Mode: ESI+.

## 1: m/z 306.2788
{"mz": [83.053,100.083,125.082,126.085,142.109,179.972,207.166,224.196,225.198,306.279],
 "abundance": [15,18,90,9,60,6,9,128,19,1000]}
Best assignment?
Not annotated. Retention time: 1.0 min.

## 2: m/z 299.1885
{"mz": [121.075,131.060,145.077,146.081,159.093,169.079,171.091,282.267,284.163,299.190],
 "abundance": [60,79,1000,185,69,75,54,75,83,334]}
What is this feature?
Low-mass fragments fit 131.060 C8H7N2+. Retention time: 1.9 min.

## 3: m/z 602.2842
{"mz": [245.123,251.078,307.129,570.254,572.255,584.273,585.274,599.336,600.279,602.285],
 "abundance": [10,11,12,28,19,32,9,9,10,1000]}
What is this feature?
Best ion formula, uncertain: C32H41N3NaO7+. Retention time: 2.3 min.

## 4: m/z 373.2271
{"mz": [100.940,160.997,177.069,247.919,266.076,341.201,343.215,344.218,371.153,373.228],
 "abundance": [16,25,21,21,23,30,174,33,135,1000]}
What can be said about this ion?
Losses from the precursor: CH2O to 343.215, CH4O to 341.201. Retention time: 2.4 min.

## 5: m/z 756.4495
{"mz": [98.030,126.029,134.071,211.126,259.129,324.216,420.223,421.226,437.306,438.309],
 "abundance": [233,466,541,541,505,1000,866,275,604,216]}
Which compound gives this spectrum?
Low-mass fragments fit 134.071 C7H8N3+. Retention time: 2.5 min.

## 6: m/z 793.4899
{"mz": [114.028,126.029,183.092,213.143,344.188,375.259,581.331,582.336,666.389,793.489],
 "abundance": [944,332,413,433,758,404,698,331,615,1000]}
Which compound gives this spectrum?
No confident match or formula. Retention time: 2.8 min.

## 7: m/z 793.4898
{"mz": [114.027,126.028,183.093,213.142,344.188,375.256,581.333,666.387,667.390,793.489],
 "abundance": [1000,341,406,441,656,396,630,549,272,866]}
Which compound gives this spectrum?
Unknown. Retention time: 2.8 min.

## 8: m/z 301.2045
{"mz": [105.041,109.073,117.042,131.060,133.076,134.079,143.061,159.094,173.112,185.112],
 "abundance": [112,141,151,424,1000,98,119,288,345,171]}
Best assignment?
Low-mass fragments fit 133.076 C8H9N2+. Retention time: 3.2 min.

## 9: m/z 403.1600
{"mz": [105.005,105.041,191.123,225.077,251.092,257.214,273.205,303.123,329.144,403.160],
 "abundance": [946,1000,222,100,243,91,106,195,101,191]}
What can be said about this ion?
Ranked ion formulas (unconfirmed): C20H24FN4O2S+, score 0.83. Top candidate: [M+H]+ of C20H23FN4O2S. Assuming C20H24FN4O2S+: assigned ions: 303.123 C18H15N4O+, 225.077 C12H9N4O+, 191.123 C13H16F+. Retention time: 3.5 min.

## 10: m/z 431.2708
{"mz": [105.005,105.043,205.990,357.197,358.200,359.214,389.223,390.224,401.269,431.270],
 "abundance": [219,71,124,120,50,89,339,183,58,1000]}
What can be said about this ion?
Losses from the precursor: C3H6 to 389.223. Retention time: 3.6 min.

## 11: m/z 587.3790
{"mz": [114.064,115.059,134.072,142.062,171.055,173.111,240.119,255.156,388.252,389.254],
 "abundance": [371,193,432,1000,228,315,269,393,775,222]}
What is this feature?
Not annotated. Retention time: 3.9 min.

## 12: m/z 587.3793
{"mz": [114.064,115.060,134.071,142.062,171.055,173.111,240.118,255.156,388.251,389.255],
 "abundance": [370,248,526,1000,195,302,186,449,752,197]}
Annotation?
Low-mass fragments fit 134.071 C7H8N3+. Retention time: 4.0 min.

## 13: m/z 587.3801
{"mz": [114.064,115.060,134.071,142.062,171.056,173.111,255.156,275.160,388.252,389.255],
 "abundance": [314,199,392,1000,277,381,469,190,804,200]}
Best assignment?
Low-mass fragments fit 134.071 C7H8N3+. Retention time: 4.0 min.

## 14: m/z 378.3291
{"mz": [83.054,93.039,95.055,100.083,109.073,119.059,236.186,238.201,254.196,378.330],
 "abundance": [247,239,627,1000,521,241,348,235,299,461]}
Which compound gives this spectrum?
Unassigned. Retention time: 4.0 min.

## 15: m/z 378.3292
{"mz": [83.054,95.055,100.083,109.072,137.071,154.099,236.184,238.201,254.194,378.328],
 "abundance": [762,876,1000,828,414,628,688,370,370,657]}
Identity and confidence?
Low-mass fragments fit 137.071 C7H9N2O+. Retention time: 4.1 min.

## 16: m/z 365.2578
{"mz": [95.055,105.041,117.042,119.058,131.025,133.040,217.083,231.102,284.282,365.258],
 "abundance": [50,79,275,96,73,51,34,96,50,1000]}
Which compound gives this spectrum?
No annotation. Retention time: 4.2 min.

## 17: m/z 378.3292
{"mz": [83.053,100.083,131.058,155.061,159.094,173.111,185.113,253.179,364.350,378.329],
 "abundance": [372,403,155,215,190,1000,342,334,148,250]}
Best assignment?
No annotation. Retention time: 4.3 min.

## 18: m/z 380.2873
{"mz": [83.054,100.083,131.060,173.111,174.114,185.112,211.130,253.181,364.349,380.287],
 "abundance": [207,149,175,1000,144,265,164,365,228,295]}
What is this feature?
Low-mass fragments fit 131.060 C8H7N2+. Retention time: 4.3 min.

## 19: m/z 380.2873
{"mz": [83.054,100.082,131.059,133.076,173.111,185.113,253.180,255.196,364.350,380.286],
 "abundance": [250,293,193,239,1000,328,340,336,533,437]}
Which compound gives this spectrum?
Low-mass fragments fit 133.076 C8H9N2+. Retention time: 4.3 min.

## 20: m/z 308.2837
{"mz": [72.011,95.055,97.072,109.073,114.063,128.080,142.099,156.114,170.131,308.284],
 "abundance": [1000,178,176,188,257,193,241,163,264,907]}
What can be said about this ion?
No annotation. Retention time: 4.4 min.

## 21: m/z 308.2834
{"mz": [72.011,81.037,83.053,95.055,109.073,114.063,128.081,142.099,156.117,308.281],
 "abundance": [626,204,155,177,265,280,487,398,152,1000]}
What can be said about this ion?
No confident match or formula. Retention time: 4.4 min.

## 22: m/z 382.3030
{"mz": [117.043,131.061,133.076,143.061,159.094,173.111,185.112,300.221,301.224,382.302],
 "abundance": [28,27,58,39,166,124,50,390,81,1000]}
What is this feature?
Low-mass fragments fit 133.076 C8H9N2+, 131.061 C8H7N2+. Retention time: 4.6 min.

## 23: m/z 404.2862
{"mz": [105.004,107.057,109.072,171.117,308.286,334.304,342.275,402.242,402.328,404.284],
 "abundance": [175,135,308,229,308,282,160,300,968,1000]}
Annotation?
Low-mass fragments fit 171.117 C13H15+. Retention time: 4.6 min.

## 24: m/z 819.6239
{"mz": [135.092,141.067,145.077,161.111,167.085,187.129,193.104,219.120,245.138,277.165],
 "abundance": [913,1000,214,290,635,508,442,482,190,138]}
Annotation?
Low-mass fragments fit 135.092 C8H11N2+. Retention time: 4.7 min.

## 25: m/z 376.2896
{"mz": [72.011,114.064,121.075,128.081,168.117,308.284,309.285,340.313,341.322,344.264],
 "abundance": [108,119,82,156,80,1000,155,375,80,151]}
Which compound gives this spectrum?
Losses from the precursor: HCl to 340.313. Retention time: 4.7 min.

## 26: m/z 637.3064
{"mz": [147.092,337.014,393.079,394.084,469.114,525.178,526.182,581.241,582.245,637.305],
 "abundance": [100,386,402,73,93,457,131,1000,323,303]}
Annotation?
Losses from the precursor: C4H8 to 581.241. Low-mass fragments fit 147.092 C9H11N2+. Retention time: 4.8 min.

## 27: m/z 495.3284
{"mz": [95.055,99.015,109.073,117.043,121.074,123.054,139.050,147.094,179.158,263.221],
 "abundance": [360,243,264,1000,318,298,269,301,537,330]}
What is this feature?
Low-mass fragments fit 139.050 C6H7N2O2+. Retention time: 4.8 min.

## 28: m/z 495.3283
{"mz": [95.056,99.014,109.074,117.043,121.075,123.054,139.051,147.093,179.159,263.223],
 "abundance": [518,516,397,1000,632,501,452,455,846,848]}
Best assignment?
Unknown. Retention time: 4.9 min.

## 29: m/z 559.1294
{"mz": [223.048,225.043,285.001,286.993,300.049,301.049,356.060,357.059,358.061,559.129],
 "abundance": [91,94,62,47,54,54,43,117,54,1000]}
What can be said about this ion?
Best ion formula, uncertain: C26H25ClN6NaO3S+. This scan alone may not settle the call. Retention time: 4.9 min.
Structure candidates for C26H25ClN6O3S [M+Na]+, most likely first: N#CCCN(C1CCCC1)S(=O)(=O)c1ccc(Nc2ncc3c(n2)-c2ccc(Cl)cc2NC(=O)C3)cc1 (0.08) | [C-]#[N+]CCN(C1CCCC1)S(=O)(=O)c1ccc(Nc2ncc3c(n2)-c2ccc(Cl)cc2NC(=O)C3)cc1 (0.03) | something else (0.89)
Peak formulas, by exact mass: 357.059 C22H13O3S+ | 559.129 C26H25ClN6NaO3S+ (precursor)

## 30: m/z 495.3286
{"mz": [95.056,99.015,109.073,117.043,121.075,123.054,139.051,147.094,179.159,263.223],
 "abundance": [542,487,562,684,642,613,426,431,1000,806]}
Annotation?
Low-mass fragments fit 139.051 C6H7N2O2+. Retention time: 4.9 min.

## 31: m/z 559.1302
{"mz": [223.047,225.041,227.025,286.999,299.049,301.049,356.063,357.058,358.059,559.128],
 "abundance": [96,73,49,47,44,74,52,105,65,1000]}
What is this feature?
Best ion formula, uncertain: C26H25ClN6NaO3S+. This scan alone may not settle the call. Retention time: 4.9 min.
Structure candidates for C26H25ClN6O3S [M+Na]+, most likely first: N#CCCN(C1CCCC1)S(=O)(=O)c1ccc(Nc2ncc3c(n2)-c2ccc(Cl)cc2NC(=O)C3)cc1 (0.08) | [C-]#[N+]CCN(C1CCCC1)S(=O)(=O)c1ccc(Nc2ncc3c(n2)-c2ccc(Cl)cc2NC(=O)C3)cc1 (0.03) | something else (0.89)

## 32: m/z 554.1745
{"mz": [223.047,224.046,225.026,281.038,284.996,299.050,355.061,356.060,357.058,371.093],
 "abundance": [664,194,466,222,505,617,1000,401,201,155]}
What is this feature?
Best ion formula, uncertain: C26H29ClN7O3S+. Another ion of the same compound would help confirm this. Retention time: 4.9 min.
Peak formulas, by exact mass: 355.061 C15H11N6O3S+ (loss of C11H18ClN)

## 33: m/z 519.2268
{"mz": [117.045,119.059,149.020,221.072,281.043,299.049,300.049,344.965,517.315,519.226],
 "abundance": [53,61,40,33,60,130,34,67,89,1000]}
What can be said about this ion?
Low-mass fragments fit 117.045 C7H5N2+. Retention time: 4.9 min.

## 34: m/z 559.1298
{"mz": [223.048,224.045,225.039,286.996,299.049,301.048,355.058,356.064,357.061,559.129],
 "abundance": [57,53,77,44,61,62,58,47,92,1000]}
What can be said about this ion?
Best ion formula, uncertain: C26H25ClN6NaO3S+. This scan alone may not settle the call. Retention time: 5.0 min.
Structure candidates for C26H25ClN6O3S [M+Na]+, most likely first: N#CCCN(C1CCCC1)S(=O)(=O)c1ccc(Nc2ncc3c(n2)-c2ccc(Cl)cc2NC(=O)C3)cc1 (0.08) | [C-]#[N+]CCN(C1CCCC1)S(=O)(=O)c1ccc(Nc2ncc3c(n2)-c2ccc(Cl)cc2NC(=O)C3)cc1 (0.03) | something else (0.89)
Peak formulas, by exact mass: 225.039 C9H6N4NaO2+ | 559.129 C26H25ClN6NaO3S+ (precursor)

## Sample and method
Organism or sample type: Moorena bouillonii
Acquired on: impact HD
Run details: extract: dichloromethane-methanol (2:1); latitude and longitude as deposited: 13.65 N, 144.85 E; shrimp association: nonshrimp; setting: Guam; material: cyanobacterial biomass
Study: Moorena bouillonii extracts
Keywords: Cyanobacterium, Moorena bouillonii
